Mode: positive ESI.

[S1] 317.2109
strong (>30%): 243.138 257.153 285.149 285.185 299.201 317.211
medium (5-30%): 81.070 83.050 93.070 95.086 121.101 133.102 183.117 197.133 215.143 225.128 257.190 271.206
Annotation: Ion formula C20H29O3+; adduct and structure open. It comes off at 10.5 min.
Peak formulas, by exact mass: 81.070: C6H9+ | 83.050: C5H7O+ | 93.070: C7H9+ | 95.086: C7H11+ | 121.101: C9H13+ | 133.102: C10H13+ | 183.117: C14H15+ | 197.133: C15H17+ | 215.143: C15H19O+ | 243.138: C16H19O2+ loss of C4H10O | 257.153: C17H21O2+ loss of C3H8O | 257.190: C18H25O+ loss of C2H4O2 | 271.206: C19H27O+ loss of CH2O2 | 285.185: C19H25O2+ loss of CH4O | 299.201: C20H27O2+ loss of H2O | 317.211: precursor

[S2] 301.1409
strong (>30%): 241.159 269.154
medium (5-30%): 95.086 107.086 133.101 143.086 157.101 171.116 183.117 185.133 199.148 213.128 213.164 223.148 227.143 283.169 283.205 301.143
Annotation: Ion C16H22NaO4+, likely [M+Na]+ of C16H22O4; structure open. It comes off at 10.6 min.

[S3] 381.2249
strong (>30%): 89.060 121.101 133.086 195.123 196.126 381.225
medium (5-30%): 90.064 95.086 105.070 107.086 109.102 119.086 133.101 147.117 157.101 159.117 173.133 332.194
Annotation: Best ion formula, uncertain: C19H34NaO6+. Another ion of the same compound would help confirm this. It comes off at 10.6 min.
Peak formulas, by exact mass: 89.060: C4H9O2+ | 95.086: C7H11+ | 105.070: C8H9+ | 107.086: C8H11+ | 109.102: C8H13+ | 119.086: C9H11+ | 121.101: C9H13+ | 133.086: C6H13O3+ | 133.101: C10H13+ | 147.117: C11H15+ | 157.101: C12H13+ | 159.117: C12H15+ | 173.133: C13H17+ | 195.123: C8H19O5+ | 381.225: precursor

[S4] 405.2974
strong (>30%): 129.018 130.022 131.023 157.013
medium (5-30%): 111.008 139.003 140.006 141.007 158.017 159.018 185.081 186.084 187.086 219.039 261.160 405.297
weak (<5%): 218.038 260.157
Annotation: Ion formula C23H42NaO4+; adduct and structure open. Another ion of the same compound would help confirm this. Some main peaks are unassigned, so the spectrum may be mixed. It comes off at 10.8 min.

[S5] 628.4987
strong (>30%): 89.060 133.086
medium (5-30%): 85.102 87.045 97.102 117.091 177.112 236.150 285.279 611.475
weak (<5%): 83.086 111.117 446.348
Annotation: [M+NH4]+ of C32H66O10; a weak lead is CCCCCCCCCCCCCCOCCOCCOCCOCCOCCOCCOCCOCCOCCO or something close to it. Likely class: Organooxygen compounds. It comes off at 11.2 min.
Peak formulas, by exact mass: 83.086: C6H11+ | 85.102: C6H13+ | 87.045: C4H7O2+ | 89.060: C4H9O2+ | 97.102: C7H13+ | 117.091: C6H13O2+ | 133.086: C6H13O3+ | 177.112: C8H17O4+ | 236.150: C10H22NO5+ | 285.279: C18H37O2+ | 611.475: C32H67O10+ loss of NH3
Chance of each structure for C32H66O10 [M+NH4]+: CCCCCCCCCCCCCCOCCOCCOCCOCCOCCOCCOCCOCCOCCO, p=0.62 | something else, p=0.38

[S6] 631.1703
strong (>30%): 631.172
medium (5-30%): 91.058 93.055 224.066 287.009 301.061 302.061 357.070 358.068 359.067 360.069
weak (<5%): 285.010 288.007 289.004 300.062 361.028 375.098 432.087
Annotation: Small ions: 93.055 C3H9O3+. No formula scored well. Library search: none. It comes off at 13.0 min.

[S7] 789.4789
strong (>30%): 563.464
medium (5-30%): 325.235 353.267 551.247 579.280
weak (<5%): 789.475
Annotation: Tentatively the lipid SQDG 30:0 (C39H74O12S, [M+Na]+). It comes off at 13.0 min.
Peak formulas, by exact mass: 325.235: C17H34NaO4+ | 353.267: C19H38NaO4+ | 789.475: precursor

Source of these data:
Source given for the study: environmental samples
Acquired on: Q Exactive
Preparation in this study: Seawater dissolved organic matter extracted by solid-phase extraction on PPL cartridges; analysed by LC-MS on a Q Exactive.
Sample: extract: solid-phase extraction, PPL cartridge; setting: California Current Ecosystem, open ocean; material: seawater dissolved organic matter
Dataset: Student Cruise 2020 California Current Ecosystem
